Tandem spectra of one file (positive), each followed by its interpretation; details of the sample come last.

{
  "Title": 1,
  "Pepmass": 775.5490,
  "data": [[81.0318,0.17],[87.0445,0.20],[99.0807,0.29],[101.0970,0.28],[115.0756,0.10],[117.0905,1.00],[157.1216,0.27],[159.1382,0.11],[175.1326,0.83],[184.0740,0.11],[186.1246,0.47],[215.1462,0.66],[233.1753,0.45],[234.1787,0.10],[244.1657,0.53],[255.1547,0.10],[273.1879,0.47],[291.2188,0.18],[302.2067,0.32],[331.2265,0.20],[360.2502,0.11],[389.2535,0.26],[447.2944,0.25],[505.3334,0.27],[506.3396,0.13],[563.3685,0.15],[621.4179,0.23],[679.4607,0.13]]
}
Low-mass fragments fit 159.1382 C9H19O2+, 115.0756 C6H11O2+, 99.0807 C6H11O+, 87.0445 C4H7O2+. No confident formula. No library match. Retention time: 8.6 min.

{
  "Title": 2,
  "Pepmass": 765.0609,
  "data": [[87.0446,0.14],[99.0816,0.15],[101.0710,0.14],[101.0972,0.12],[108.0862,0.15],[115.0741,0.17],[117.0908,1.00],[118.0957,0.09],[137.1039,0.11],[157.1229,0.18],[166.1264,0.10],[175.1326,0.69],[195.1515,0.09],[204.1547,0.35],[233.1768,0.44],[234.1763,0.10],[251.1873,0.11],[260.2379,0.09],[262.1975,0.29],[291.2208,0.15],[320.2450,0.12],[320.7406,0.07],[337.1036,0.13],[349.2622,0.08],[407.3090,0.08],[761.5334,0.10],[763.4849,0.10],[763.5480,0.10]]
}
Low-mass fragments fit 117.0908 C6H13O2+, 101.0710 C4H9N2O+, 87.0446 C4H7O2+. No confident formula. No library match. Retention time: 8.6 min.

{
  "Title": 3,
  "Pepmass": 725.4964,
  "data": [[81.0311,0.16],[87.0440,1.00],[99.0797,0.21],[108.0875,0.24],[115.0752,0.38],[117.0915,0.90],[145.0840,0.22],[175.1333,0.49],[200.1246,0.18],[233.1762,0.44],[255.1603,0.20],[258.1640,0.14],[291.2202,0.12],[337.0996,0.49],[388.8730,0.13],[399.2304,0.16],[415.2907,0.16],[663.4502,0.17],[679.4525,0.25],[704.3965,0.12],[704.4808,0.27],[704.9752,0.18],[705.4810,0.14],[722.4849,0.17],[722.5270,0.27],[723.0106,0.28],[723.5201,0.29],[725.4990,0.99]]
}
Losses from the precursor: C2H6O to 679.4525. Low-mass fragments fit 117.0915 C6H13O2+, 115.0752 C6H11O2+, 87.0440 C4H7O2+. No confident formula. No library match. Retention time: 8.6 min.

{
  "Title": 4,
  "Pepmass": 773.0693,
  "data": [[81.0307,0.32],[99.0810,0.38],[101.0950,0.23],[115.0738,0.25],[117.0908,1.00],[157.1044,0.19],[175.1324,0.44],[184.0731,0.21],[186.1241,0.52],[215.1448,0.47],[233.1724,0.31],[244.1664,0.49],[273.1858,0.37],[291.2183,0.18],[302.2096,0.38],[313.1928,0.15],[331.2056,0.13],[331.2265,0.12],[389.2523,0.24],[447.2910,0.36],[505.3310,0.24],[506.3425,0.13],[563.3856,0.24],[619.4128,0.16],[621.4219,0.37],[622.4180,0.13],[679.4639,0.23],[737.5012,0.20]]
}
Low-mass fragments fit 117.0908 C6H13O2+, 99.0810 C6H11O+. No confident formula. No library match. Retention time: 8.6 min.

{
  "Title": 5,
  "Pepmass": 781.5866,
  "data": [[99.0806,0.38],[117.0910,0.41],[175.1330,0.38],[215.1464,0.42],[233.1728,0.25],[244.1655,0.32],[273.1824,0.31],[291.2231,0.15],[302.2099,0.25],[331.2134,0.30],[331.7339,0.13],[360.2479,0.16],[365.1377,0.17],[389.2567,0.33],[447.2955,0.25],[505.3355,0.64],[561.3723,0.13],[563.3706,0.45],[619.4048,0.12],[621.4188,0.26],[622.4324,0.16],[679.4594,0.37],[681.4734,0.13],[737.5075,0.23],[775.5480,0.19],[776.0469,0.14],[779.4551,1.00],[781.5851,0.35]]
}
Low-mass fragments fit 117.0910 C6H13O2+, 99.0806 C6H11O+. No confident formula. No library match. Retention time: 8.6 min.

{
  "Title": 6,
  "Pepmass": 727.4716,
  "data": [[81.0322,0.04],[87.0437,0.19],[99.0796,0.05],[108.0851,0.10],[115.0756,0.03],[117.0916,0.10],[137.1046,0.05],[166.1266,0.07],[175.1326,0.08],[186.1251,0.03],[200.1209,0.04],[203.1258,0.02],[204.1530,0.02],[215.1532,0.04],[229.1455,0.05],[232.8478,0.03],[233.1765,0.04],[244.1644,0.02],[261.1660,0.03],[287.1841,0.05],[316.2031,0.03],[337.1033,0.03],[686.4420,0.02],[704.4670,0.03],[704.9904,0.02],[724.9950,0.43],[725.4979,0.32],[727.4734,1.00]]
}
Low-mass fragments fit 115.0756 C6H11O2+, 87.0437 C4H7O2+. No confident formula. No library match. Retention time: 8.6 min.

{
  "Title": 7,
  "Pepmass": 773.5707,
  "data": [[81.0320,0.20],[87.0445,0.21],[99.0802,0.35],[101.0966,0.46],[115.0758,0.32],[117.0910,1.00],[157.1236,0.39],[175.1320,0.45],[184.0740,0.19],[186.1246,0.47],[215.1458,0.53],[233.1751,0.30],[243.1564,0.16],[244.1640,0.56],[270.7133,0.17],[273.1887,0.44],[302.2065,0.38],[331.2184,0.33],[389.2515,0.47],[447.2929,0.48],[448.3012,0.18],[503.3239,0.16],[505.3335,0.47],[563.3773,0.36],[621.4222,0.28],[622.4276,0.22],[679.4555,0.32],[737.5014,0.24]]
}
Low-mass fragments fit 117.0910 C6H13O2+, 115.0758 C6H11O2+, 101.0966 C6H13O+, 99.0802 C6H11O+, 87.0445 C4H7O2+. No confident formula. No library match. Retention time: 8.6 min.

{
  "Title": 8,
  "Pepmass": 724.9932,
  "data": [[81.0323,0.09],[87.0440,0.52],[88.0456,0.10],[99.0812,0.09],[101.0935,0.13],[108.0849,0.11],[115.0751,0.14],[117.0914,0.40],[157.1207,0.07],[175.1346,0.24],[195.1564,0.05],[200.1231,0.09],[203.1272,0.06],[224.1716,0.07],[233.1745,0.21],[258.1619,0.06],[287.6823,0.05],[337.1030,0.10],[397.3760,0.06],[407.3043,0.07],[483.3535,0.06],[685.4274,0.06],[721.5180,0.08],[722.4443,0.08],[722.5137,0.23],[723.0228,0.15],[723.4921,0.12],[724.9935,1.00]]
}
Low-mass fragments fit 117.0914 C6H13O2+, 115.0751 C6H11O2+, 87.0440 C4H7O2+. No confident formula. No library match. Retention time: 8.6 min.

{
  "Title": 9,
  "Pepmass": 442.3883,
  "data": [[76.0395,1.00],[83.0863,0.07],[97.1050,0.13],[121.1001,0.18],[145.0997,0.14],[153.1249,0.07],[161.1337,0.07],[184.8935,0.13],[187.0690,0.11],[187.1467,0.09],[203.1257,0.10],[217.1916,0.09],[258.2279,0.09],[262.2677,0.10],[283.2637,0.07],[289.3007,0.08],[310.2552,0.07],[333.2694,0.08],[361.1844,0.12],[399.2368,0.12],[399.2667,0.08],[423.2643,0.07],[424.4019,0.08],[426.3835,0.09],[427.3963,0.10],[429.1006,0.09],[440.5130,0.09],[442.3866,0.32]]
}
Tentative composition C26H52NO4+. Retention time: 8.6 min.
Fragment ions: 442.3866 C26H52NO4+ precursor; 283.2637 C18H35O2+; 187.1467 C14H19+; 121.1001 C9H13+; 76.0395 C2H6NO2+

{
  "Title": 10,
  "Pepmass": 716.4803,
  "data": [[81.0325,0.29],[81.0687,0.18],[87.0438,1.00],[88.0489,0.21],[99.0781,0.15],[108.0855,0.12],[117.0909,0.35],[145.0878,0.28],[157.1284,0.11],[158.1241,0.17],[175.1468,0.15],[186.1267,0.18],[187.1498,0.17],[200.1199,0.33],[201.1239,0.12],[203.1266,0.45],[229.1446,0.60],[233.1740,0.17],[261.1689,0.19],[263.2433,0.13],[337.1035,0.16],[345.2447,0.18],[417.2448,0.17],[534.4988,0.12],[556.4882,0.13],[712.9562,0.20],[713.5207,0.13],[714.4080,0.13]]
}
Low-mass fragments fit 117.0909 C6H13O2+, 87.0438 C4H7O2+, 81.0687 C6H9+. No confident formula. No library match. Retention time: 8.6 min.

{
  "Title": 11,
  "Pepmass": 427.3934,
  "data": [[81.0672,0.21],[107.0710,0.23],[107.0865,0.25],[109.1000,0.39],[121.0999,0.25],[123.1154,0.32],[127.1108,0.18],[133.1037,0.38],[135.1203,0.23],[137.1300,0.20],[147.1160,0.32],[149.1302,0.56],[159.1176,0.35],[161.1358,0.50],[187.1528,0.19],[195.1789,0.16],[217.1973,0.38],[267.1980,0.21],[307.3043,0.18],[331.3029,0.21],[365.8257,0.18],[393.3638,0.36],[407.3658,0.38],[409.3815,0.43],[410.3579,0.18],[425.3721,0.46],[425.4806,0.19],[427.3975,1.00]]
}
Losses from the precursor: H2O to 409.3815. Low-mass fragments fit 147.1160 C11H15+, 109.1000 C8H13+. No confident formula. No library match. Retention time: 8.6 min.

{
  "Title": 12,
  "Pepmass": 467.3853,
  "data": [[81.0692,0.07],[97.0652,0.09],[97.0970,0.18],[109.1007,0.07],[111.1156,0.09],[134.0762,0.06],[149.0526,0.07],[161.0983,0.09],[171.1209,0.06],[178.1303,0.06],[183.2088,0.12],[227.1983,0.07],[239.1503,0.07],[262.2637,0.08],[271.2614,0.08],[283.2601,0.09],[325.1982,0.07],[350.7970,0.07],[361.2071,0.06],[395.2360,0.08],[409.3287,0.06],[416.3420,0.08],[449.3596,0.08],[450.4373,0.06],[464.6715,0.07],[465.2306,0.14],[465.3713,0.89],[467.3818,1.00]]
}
Tentative composition C30H52NaO2+. A better scan would help confirm this. Retention time: 8.7 min.

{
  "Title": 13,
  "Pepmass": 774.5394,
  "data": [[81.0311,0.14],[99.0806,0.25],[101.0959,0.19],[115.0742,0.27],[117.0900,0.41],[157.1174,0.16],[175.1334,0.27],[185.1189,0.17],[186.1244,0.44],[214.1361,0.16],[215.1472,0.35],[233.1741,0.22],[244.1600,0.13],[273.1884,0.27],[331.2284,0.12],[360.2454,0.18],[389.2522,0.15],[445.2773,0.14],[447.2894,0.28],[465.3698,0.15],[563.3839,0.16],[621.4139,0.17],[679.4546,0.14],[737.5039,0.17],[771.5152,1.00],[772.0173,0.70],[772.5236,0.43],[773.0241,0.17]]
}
Low-mass fragments fit 101.0959 C6H13O+, 99.0806 C6H11O+. No confident formula. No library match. Retention time: 8.7 min.

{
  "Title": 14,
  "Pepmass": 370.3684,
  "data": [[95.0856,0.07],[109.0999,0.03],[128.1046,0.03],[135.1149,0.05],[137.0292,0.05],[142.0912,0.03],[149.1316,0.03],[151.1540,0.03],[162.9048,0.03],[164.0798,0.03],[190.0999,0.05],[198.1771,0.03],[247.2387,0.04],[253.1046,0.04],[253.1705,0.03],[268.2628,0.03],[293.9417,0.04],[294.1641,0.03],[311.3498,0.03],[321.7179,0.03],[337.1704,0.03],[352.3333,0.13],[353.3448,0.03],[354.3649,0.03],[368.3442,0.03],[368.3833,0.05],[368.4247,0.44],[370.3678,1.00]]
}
Tentative composition C23H48NO2+. Retention time: 8.7 min.

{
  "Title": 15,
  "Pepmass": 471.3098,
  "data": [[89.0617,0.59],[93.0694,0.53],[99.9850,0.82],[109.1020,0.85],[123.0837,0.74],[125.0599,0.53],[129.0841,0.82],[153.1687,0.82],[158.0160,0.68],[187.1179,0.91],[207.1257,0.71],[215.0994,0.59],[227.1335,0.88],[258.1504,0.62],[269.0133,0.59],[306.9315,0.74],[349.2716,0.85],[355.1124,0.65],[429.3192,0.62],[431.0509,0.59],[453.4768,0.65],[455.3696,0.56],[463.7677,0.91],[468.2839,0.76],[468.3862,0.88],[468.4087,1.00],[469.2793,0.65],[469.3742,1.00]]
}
Tentative composition C29H43O5+. This spectrum alone may not be enough to confirm it. Retention time: 8.7 min.

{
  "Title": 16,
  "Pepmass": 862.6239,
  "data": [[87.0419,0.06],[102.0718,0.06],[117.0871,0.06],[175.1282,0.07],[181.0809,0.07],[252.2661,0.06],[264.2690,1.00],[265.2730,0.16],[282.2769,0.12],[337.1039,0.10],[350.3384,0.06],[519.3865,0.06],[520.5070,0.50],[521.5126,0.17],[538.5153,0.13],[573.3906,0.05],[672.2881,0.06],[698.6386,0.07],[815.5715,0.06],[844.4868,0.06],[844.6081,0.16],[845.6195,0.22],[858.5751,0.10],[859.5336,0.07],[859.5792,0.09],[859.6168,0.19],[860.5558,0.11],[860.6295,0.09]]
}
Probably Hex2Cer 34:1;O2, C46H87NO13, as [M+H]+. Retention time: 8.7 min.
Fragment ions: 845.6195 C46H87NO12+•; 844.6081 C46H86NO12+; 538.5153 C34H68NO3+; 520.5070 C34H66NO2+; 519.3865 C28H55O8+; 282.2769 C18H36NO+; 264.2690 C18H34N+

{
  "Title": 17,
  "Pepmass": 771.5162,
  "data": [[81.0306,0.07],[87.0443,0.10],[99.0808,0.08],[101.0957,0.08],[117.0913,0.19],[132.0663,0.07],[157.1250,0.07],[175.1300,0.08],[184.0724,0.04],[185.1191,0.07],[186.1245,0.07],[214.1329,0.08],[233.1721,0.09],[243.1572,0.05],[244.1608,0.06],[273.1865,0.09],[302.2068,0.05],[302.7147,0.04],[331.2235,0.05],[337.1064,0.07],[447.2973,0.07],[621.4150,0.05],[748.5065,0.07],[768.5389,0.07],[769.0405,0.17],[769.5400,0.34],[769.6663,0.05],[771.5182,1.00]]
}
Low-mass fragments fit 117.0913 C6H13O2+, 99.0808 C6H11O+, 87.0443 C4H7O2+. No confident formula. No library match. Retention time: 8.7 min.

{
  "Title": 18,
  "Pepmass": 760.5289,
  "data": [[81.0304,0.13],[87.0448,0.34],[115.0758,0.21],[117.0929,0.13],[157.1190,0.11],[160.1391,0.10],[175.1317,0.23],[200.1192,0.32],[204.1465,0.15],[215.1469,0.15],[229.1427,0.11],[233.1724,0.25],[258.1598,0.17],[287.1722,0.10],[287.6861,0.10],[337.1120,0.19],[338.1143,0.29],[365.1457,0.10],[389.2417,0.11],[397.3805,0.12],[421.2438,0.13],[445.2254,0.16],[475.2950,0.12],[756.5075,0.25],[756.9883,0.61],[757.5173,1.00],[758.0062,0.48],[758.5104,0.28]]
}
Low-mass fragments fit 115.0758 C6H11O2+. No confident formula. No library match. Retention time: 8.7 min.

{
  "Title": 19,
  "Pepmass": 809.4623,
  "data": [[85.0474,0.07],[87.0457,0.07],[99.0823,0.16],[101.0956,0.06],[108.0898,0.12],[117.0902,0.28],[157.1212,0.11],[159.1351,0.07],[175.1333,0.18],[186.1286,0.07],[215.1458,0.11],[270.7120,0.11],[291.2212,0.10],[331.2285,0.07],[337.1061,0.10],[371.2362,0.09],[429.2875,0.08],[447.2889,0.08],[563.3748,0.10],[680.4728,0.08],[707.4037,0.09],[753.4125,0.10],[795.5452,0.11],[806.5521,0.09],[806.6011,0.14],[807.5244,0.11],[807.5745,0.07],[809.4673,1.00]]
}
Tentative composition C43H69O14+. A better scan would help confirm this. Retention time: 8.7 min.

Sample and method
Species: Homo sapiens
Mass spectrometer: maXis
Material: feces
Study: Danone fermentation study
